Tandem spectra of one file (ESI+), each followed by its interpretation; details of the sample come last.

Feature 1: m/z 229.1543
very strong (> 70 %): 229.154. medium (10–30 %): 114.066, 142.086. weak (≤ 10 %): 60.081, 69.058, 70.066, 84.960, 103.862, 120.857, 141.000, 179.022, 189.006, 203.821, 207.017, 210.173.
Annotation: The ion is C11H21N2O3+. This scan alone may not settle the call. tR 0.4 min.

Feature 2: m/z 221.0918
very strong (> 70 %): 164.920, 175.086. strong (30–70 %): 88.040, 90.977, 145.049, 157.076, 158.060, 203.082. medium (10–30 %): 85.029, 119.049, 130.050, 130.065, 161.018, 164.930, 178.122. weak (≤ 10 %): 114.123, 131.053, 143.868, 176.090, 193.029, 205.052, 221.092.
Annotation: C11H13N2O3+; most likely C11H12N2O3 as [M+H]+. No structure assigned. tR 0.4 min.
Peaks:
85.029 C4H5O2+
88.040 C3H6NO2+
119.049 C8H7O+
130.050 C5H8NO3+
130.065 C9H8N+
157.076 C10H9N2+
158.060 C10H8NO+
175.086 C10H11N2O+
203.082 C11H11N2O2+
221.092 C11H13N2O3+ (precursor)
Possible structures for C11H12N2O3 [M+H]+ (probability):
Oxindolylalanine, NC(CC1C(=O)Nc2ccccc21)C(=O)O, p=27%
2-amino-3-(3-hydroxyindol-3-yl)propanoic acid, NC(CC1(O)C=Nc2ccccc21)C(=O)O, p=6%
O=CC1CC2(O)c3ccccc3NC2(O)N1, p=5%
O=C(O)C1CC2(O)c3ccccc3NC2N1, p=4%
something else, p=58%

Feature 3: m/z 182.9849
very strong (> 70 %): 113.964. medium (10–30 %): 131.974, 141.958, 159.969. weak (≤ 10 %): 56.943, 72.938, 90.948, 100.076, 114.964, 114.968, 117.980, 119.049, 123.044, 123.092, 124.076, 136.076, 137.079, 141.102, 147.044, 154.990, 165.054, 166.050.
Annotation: Likely inorganic or metal-containing ion. tR 0.4 min.

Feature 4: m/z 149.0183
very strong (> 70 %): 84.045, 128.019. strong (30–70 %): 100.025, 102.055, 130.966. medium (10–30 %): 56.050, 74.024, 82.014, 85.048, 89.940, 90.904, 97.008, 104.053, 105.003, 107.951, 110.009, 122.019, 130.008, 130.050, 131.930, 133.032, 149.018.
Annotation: Unassigned. tR 0.4 min.

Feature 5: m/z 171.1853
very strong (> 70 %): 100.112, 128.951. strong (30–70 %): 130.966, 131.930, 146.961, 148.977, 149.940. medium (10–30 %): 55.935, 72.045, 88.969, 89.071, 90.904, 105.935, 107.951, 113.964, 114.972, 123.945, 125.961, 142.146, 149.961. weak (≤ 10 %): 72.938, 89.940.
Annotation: C10H23N2+; most likely C10H22N2 as [M+H]+. No structure assigned. Some main peaks are unassigned, so the spectrum may be mixed. tR 0.4 min.

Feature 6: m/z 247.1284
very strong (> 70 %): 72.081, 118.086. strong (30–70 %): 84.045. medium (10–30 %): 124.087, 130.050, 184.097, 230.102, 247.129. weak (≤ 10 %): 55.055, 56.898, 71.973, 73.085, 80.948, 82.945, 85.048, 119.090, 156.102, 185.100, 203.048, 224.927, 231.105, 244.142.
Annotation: [M+H]+ of C10H18N2O5; best candidate, uncertain: gamma-glutamylvaline, CC(C)C(NC(=O)CCC(N)C(=O)O)C(=O)O. tR 0.5 min.
Peaks:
72.081 C4H10N+
84.045 C4H6NO+
118.086 C5H12NO2+
130.050 C5H8NO3+
156.102 C8H14NO2+
184.097 C9H14NO3+
230.102 C10H16NO5+
247.129 C10H19N2O5+ (precursor)
Possible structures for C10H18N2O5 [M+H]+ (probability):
gamma-glutamylvaline, CC(C)C(NC(=O)CCC(N)C(=O)O)C(=O)O, p=70%
2-amino-5-[[(1S)-1-carboxybutyl]amino]-5-oxopentanoic acid, CCCC(NC(=O)CCC(N)C(=O)O)C(=O)O, p=4%
something else, p=26%

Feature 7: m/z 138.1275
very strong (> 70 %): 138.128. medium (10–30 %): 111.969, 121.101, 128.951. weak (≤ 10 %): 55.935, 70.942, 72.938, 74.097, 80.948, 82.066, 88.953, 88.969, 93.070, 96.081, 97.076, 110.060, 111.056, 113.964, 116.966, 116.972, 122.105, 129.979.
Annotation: The ion is C9H16N+. tR 0.5 min.

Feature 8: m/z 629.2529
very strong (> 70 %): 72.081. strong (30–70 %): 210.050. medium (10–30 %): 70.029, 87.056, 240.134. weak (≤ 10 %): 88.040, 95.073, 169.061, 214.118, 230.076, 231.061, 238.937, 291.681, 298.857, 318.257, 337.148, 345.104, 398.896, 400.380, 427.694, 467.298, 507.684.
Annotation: Low-mass fragments fit 169.061 C7H9N2O3+, 88.040 C3H6NO2+, 87.056 C3H7N2O+. tR 0.5 min.

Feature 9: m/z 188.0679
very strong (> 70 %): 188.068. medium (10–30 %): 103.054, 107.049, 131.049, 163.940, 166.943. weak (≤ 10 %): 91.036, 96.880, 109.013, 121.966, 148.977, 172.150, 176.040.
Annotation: The ion is C9H11NNaO2+. tR 0.5 min.

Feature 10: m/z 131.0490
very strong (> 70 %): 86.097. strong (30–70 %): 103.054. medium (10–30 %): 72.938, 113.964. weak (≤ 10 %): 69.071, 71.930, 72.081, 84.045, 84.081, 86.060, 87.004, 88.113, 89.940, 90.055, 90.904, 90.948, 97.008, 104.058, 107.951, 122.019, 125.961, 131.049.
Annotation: Precursor loses CO to 103.054. Low-mass fragments fit 103.054 C8H7+. tR 0.5 min.

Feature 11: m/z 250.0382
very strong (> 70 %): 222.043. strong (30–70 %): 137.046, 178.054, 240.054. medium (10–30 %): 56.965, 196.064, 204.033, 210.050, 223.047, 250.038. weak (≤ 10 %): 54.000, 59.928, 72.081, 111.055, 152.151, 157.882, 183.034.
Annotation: Likely calcium adduct ion: CaC10H12NO4+. tR 0.5 min.

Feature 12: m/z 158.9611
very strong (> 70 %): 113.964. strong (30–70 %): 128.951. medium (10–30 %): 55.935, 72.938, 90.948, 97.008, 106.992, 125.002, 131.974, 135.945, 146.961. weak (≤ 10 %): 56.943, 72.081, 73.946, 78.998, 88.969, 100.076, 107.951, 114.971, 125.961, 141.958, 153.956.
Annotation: Likely inorganic or metal-containing ion. tR 0.5 min.

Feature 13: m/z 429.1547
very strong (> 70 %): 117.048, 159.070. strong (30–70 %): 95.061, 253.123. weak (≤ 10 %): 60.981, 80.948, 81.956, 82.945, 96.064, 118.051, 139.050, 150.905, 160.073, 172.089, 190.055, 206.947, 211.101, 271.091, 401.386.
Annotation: Tentative composition C16H25N6O6S+. tR 0.5 min.
Peaks:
95.061 C5H7N2+
117.048 C4H9N2S+
159.070 C5H11N4S+
172.089 C7H14N3S+
211.101 C9H15N4S+
253.123 C10H17N6S+

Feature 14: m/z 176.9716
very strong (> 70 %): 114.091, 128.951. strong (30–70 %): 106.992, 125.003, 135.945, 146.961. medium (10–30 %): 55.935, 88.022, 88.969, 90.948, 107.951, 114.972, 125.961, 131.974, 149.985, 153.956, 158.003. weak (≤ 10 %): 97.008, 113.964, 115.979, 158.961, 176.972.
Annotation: Likely inorganic or metal-containing ion. tR 0.6 min.

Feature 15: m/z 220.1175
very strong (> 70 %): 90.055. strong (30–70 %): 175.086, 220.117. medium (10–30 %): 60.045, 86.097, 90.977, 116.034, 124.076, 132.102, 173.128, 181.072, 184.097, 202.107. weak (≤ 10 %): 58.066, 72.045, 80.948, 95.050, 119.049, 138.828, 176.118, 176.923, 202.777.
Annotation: [M+H]+ of C9H17NO5, probably pantothenic acid, CC(C)(CO)C(O)C(=O)NCCC(=O)O. Likely class: Organooxygen compounds. tR 0.6 min.
Peaks:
58.066 C3H8N+
60.045 C2H6NO+
72.045 C3H6NO+
86.097 C5H12N+
90.055 C3H8NO2+
95.050 C6H7O+
116.034 C4H6NO3+ from *C(=O)NCCC(=O)O
119.049 C8H7O+
124.076 C7H10NO+
132.102 C6H14NO2+
184.097 C9H14NO3+
202.107 C9H16NO4+
220.117 C9H18NO5+ (precursor)
Possible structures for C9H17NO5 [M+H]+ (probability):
pantothenic acid, CC(C)(CO)C(O)C(=O)NCCC(=O)O, p=85%
something else, p=15%

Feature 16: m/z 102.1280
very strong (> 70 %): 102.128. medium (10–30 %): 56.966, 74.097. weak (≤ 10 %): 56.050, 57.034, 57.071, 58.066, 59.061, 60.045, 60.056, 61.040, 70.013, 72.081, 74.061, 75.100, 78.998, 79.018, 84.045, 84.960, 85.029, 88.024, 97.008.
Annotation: [M+H]+ of C6H15N; best candidate, uncertain: Triethylamine, CCN(CC)CC. tR 0.6 min.

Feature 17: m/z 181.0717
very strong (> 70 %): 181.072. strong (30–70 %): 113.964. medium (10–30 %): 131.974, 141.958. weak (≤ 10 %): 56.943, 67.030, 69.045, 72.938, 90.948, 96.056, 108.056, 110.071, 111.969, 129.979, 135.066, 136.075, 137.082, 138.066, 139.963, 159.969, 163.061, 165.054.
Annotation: The ion is C7H9N4O2+. tR 0.6 min.

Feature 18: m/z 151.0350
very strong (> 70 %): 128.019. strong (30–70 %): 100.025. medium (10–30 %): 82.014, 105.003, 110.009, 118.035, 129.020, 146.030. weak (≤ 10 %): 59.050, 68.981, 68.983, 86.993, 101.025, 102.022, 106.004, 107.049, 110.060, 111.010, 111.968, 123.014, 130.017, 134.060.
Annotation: Likely magnesium adduct ion: MgC5H7N2O2+. tR 0.6 min.

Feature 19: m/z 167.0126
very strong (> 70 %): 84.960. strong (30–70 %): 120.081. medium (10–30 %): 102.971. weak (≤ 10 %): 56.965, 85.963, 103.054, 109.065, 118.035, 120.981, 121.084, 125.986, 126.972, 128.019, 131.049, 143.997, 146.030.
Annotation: Likely calcium adduct ion: CaC5H7N2O2+. tR 0.6 min.

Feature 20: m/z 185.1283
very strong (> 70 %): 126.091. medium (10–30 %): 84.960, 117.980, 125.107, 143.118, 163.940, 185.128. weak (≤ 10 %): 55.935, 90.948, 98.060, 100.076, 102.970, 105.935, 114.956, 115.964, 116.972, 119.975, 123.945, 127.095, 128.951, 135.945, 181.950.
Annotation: [M+H]+ of C9H16N2O2; best candidate, uncertain: N-[3-(2-oxopyrrolidin-1-yl)propyl]acetamide, CC(=O)NCCCN1CCCC1=O. tR 0.6 min.
Peaks:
98.060 C5H8NO+
100.076 C5H10NO+
125.107 C7H13N2+
126.091 C7H12NO+
143.118 C7H15N2O+
185.128 C9H17N2O2+ (precursor)
Possible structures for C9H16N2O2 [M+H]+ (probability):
N-[3-(2-oxopyrrolidin-1-yl)propyl]acetamide, CC(=O)NCCCN1CCCC1=O, p=51%
something else, p=49%

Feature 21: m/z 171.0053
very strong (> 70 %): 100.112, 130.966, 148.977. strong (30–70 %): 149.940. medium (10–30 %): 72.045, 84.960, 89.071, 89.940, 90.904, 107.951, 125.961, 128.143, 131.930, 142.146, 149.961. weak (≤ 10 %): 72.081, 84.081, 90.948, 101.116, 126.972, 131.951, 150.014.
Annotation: Likely inorganic or metal-containing ion. tR 0.6 min.

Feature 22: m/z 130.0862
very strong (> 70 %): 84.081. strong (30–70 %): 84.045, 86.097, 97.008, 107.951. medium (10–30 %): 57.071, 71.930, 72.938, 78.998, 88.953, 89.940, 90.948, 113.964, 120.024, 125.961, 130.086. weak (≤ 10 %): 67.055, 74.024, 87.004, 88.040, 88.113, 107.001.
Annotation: The ion is C6H12NO2+. Some main peaks are unassigned, so the spectrum may be mixed. tR 0.7 min.

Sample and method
Source: Homo sapiens
MS platform: Q Exactive
Sample metadata: material: blood plasma
Dataset: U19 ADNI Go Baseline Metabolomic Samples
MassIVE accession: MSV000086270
